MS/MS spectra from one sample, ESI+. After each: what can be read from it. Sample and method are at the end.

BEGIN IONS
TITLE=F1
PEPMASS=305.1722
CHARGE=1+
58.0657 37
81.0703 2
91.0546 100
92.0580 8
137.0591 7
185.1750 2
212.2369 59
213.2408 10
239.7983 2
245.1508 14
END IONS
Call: By mass alone: 91.0546 C7H7+, 58.0657 C3H8N+. No formula scored well. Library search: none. Observed at 5.4 min.

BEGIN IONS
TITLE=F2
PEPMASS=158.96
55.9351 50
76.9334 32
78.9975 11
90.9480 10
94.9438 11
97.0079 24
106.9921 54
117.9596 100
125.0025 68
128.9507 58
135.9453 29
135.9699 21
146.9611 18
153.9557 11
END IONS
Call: Likely calcium adduct ion: CaC4H2NO2Na+. Estimated probability 0.69. Observed at 5.4 min.

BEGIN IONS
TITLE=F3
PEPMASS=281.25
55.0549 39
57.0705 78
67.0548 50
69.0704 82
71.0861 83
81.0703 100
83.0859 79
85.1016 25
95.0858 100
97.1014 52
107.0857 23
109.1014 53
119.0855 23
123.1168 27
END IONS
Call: By mass alone: 81.0703 C6H9+, 71.0861 C5H11+, 69.0704 C5H9+, 67.0548 C5H7+. No formula scored well. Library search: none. Observed at 5.4 min.

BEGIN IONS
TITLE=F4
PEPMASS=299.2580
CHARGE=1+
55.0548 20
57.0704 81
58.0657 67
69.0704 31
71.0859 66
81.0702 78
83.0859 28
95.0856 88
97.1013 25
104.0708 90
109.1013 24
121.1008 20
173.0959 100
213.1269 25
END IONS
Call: By mass alone: 109.1013 C8H13+, 97.1013 C7H13+, 95.0856 C7H11+, 83.0859 C6H11+, 81.0702 C6H9+, 71.0859 C5H11+, 69.0704 C5H9+, 58.0657 C3H8N+, 57.0704 C4H9+, 55.0548 C4H7+. No formula scored well. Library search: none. Observed at 5.4 min.

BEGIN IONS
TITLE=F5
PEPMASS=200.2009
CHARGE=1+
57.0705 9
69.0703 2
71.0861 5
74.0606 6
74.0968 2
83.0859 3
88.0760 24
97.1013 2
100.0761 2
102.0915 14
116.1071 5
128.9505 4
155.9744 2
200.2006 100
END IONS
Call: By mass alone: 116.1071 C6H14NO+, 102.0915 C5H12NO+, 100.0761 C5H10NO+, 97.1013 C7H13+, 88.0760 C4H10NO+, 83.0859 C6H11+, 74.0968 C4H12N+, 74.0606 C3H8NO+, 71.0861 C5H11+, 69.0703 C5H9+. No formula scored well. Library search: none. Observed at 5.4 min.

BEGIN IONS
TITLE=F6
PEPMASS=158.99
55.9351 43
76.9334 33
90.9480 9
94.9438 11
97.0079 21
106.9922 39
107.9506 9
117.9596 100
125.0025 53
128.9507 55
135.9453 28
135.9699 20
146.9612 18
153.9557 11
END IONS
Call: Likely inorganic or metal-containing ion. Estimated probability 0.80. Observed at 5.4 min.

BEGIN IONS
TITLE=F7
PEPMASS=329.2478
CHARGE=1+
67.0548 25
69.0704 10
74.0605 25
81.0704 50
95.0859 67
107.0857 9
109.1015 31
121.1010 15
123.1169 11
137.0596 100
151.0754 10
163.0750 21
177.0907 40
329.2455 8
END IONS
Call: By mass alone: 123.1169 C9H15+, 109.1015 C8H13+, 107.0857 C8H11+, 95.0859 C7H11+, 81.0704 C6H9+, 74.0605 C3H8NO+, 69.0704 C5H9+, 67.0548 C5H7+. No formula scored well. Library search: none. Observed at 5.4 min.

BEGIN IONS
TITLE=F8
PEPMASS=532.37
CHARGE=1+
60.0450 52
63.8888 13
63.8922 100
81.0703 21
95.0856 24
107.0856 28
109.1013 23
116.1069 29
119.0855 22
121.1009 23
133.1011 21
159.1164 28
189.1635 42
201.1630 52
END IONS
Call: By mass alone: 133.1011 C10H13+, 119.0855 C9H11+, 116.1069 C6H14NO+, 109.1013 C8H13+, 107.0856 C8H11+, 95.0856 C7H11+, 81.0703 C6H9+. No formula scored well. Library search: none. Observed at 5.4 min.

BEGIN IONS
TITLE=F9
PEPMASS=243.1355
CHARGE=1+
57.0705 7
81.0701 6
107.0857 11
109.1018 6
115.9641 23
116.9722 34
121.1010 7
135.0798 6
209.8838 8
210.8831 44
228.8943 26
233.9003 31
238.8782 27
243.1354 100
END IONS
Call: By mass alone: 109.1018 C8H13+, 107.0857 C8H11+, 81.0701 C6H9+, 57.0705 C4H9+. No formula scored well. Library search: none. Observed at 5.4 min.

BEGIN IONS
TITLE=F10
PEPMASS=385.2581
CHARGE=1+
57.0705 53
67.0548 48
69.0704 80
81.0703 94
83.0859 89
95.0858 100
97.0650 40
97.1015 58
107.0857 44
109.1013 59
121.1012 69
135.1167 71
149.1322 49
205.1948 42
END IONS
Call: By mass alone: 149.1322 C11H17+, 135.1167 C10H15+, 109.1013 C8H13+, 107.0857 C8H11+, 97.1015 C7H13+, 97.0650 C6H9O+, 95.0858 C7H11+, 83.0859 C6H11+, 81.0703 C6H9+, 69.0704 C5H9+, 67.0548 C5H7+. No formula scored well. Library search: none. Observed at 5.4 min.

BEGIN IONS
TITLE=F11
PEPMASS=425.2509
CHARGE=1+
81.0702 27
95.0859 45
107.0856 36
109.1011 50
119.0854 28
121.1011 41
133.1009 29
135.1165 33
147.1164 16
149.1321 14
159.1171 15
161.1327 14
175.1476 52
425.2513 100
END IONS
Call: By mass alone: 161.1327 C12H17+, 159.1171 C12H15+, 135.1165 C10H15+, 133.1009 C10H13+, 119.0854 C9H11+, 109.1011 C8H13+, 107.0856 C8H11+, 95.0859 C7H11+, 81.0702 C6H9+. No formula scored well. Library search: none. Observed at 5.4 min.

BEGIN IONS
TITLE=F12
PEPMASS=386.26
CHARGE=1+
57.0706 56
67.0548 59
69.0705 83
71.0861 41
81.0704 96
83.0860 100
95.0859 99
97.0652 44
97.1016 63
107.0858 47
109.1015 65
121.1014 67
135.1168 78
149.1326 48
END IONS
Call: By mass alone: 149.1326 C11H17+, 135.1168 C10H15+, 109.1015 C8H13+, 107.0858 C8H11+, 97.1016 C7H13+, 97.0652 C6H9O+, 95.0859 C7H11+, 83.0860 C6H11+, 81.0704 C6H9+, 71.0861 C5H11+, 69.0705 C5H9+, 67.0548 C5H7+. No formula scored well. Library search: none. Observed at 5.5 min.

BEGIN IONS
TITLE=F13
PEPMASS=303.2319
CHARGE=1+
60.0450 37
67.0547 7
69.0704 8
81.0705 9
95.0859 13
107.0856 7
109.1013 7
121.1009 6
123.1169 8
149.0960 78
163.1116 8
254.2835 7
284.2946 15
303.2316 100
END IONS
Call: By mass alone: 163.1116 C11H15O+, 149.0960 C10H13O+, 123.1169 C9H15+, 109.1013 C8H13+, 107.0856 C8H11+, 95.0859 C7H11+, 81.0705 C6H9+, 69.0704 C5H9+, 67.0547 C5H7+, 60.0450 C2H6NO+. No formula scored well. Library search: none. Observed at 5.5 min.

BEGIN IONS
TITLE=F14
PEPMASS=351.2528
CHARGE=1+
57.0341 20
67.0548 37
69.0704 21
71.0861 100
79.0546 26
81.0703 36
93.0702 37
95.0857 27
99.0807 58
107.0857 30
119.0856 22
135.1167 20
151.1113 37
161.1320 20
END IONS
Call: By mass alone: 135.1167 C10H15+, 119.0856 C9H11+, 107.0857 C8H11+, 99.0807 C6H11O+, 95.0857 C7H11+, 93.0702 C7H9+, 81.0703 C6H9+, 79.0546 C6H7+, 71.0861 C5H11+, 69.0704 C5H9+, 67.0548 C5H7+, 57.0341 C3H5O+. No formula scored well. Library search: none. Observed at 5.5 min.

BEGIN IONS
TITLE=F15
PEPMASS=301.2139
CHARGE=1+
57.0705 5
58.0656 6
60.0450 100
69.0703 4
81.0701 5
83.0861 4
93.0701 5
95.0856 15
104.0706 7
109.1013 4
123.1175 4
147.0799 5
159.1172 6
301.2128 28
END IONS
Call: By mass alone: 104.0706 C4H10NO2+, 95.0856 C7H11+, 60.0450 C2H6NO+, 58.0656 C3H8N+. No formula scored well. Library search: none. Observed at 5.5 min.

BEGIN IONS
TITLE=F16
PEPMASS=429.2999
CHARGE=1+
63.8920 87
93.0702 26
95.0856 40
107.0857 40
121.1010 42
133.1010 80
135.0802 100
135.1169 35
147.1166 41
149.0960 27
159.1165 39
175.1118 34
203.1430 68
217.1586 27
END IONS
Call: By mass alone: 159.1165 C12H15+, 149.0960 C10H13O+, 147.1166 C11H15+, 135.1169 C10H15+, 135.0802 C9H11O+, 133.1010 C10H13+, 107.0857 C8H11+, 95.0856 C7H11+, 93.0702 C7H9+. No formula scored well. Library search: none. Observed at 5.5 min.

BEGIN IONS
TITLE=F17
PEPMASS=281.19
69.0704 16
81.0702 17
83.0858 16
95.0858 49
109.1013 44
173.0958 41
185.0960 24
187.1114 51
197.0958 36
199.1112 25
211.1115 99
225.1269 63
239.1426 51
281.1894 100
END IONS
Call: By mass alone: 109.1013 C8H13+, 95.0858 C7H11+, 83.0858 C6H11+, 81.0702 C6H9+, 69.0704 C5H9+. No formula scored well. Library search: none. Observed at 5.5 min.

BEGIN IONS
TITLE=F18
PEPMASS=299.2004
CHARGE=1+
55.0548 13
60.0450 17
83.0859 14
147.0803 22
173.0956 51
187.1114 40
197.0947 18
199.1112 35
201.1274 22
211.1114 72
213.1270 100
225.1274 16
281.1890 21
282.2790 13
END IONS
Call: By mass alone: 147.0803 C10H11O+, 83.0859 C6H11+, 60.0450 C2H6NO+, 55.0548 C4H7+. No formula scored well. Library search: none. Observed at 5.5 min.

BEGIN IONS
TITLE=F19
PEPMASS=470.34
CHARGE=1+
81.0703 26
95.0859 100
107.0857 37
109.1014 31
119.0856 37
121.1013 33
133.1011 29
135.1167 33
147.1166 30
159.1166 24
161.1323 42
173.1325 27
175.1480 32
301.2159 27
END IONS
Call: By mass alone: 173.1325 C13H17+, 161.1323 C12H17+, 159.1166 C12H15+, 147.1166 C11H15+, 135.1167 C10H15+, 133.1011 C10H13+, 119.0856 C9H11+, 109.1014 C8H13+, 107.0857 C8H11+, 95.0859 C7H11+, 81.0703 C6H9+. No formula scored well. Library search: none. Observed at 5.6 min.

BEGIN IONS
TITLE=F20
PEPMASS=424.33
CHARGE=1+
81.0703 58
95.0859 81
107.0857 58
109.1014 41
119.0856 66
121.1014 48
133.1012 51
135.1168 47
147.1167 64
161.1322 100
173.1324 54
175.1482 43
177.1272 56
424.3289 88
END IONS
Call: Ion formula probably C29H43O2+. What was isolated is the M+1 isotope of that ion. Estimated probability 0.55. Observed at 5.6 min.

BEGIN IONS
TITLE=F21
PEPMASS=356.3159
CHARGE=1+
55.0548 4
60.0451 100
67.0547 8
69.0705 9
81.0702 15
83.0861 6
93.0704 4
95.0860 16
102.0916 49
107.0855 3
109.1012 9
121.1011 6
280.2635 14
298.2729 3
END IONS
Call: By mass alone: 109.1012 C8H13+, 102.0916 C5H12NO+, 95.0860 C7H11+, 83.0861 C6H11+, 81.0702 C6H9+, 69.0705 C5H9+, 67.0547 C5H7+. No formula scored well. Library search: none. Observed at 5.6 min.

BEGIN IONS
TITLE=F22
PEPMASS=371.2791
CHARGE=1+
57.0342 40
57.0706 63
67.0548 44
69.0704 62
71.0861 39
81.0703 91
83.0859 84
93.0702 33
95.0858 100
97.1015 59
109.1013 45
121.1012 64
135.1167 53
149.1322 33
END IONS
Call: By mass alone: 149.1322 C11H17+, 135.1167 C10H15+, 109.1013 C8H13+, 97.1015 C7H13+, 95.0858 C7H11+, 93.0702 C7H9+, 83.0859 C6H11+, 81.0703 C6H9+, 71.0861 C5H11+, 69.0704 C5H9+, 67.0548 C5H7+. No formula scored well. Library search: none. Observed at 5.6 min.

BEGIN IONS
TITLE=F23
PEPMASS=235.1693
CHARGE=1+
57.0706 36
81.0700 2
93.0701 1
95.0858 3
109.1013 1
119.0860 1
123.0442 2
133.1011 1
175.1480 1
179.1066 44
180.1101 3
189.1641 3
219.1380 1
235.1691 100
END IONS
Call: By mass alone: 95.0858 C7H11+. No formula scored well. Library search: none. Observed at 5.6 min.

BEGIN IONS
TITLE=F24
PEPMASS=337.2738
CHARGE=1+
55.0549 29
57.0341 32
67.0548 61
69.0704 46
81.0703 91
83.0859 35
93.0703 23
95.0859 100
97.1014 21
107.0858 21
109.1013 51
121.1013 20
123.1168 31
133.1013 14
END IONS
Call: By mass alone: 133.1013 C10H13+, 123.1168 C9H15+, 109.1013 C8H13+, 107.0858 C8H11+, 97.1014 C7H13+, 95.0859 C7H11+, 93.0703 C7H9+, 83.0859 C6H11+, 81.0703 C6H9+, 69.0704 C5H9+, 67.0548 C5H7+. No formula scored well. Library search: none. Observed at 5.6 min.

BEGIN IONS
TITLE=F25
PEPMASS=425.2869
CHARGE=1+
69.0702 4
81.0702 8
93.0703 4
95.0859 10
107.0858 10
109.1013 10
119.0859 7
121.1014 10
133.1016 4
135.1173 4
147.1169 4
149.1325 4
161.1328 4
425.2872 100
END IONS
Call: By mass alone: 161.1328 C12H17+, 149.1325 C11H17+, 147.1169 C11H15+, 135.1173 C10H15+, 133.1016 C10H13+, 119.0859 C9H11+, 109.1013 C8H13+, 107.0858 C8H11+, 95.0859 C7H11+, 93.0703 C7H9+, 81.0702 C6H9+, 69.0702 C5H9+. No formula scored well. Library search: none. Observed at 5.6 min.

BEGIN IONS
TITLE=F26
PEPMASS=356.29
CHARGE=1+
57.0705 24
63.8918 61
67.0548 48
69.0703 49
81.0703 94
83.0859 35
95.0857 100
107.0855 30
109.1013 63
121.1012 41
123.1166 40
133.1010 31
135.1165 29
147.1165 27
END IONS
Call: By mass alone: 147.1165 C11H15+, 135.1165 C10H15+, 133.1010 C10H13+, 123.1166 C9H15+, 109.1013 C8H13+, 107.0855 C8H11+, 95.0857 C7H11+, 83.0859 C6H11+, 81.0703 C6H9+, 69.0703 C5H9+, 67.0548 C5H7+, 57.0705 C4H9+. No formula scored well. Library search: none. Observed at 5.7 min.

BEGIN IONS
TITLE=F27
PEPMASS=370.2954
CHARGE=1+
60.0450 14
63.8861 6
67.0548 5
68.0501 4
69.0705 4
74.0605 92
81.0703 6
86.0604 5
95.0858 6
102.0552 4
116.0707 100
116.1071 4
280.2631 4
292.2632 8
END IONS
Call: By mass alone: 116.0707 C5H10NO2+, 95.0858 C7H11+, 86.0604 C4H8NO+, 81.0703 C6H9+, 74.0605 C3H8NO+. No formula scored well. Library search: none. Observed at 5.7 min.

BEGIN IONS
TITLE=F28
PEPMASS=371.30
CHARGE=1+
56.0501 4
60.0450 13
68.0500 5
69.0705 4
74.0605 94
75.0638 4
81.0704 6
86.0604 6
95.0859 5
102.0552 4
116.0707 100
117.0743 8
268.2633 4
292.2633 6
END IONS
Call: By mass alone: 116.0707 C5H10NO2+, 86.0604 C4H8NO+, 81.0704 C6H9+, 74.0605 C3H8NO+, 60.0450 C2H6NO+. No formula scored well. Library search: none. Observed at 5.7 min.

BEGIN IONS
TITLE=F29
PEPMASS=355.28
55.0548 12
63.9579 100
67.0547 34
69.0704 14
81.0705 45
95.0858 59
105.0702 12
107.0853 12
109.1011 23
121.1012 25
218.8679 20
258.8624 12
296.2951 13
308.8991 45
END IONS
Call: By mass alone: 109.1011 C8H13+, 107.0853 C8H11+, 105.0702 C8H9+, 95.0858 C7H11+, 81.0705 C6H9+, 69.0704 C5H9+, 67.0547 C5H7+, 55.0548 C4H7+. No formula scored well. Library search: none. Observed at 5.7 min.

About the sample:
Source: Euphorbiaceae
Acquired on: Q-Exactive Plus
Preparation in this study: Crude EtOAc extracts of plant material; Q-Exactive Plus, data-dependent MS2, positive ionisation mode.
This injection: setting: New Caledonia; extract: ethyl acetate; material: plant crude extract; method: Q-Exactive Plus, ddMS2, positive mode
Project: New Caledonian Euphorbiaceae part1
Keywords: euphorbiaceae, new-caledonia
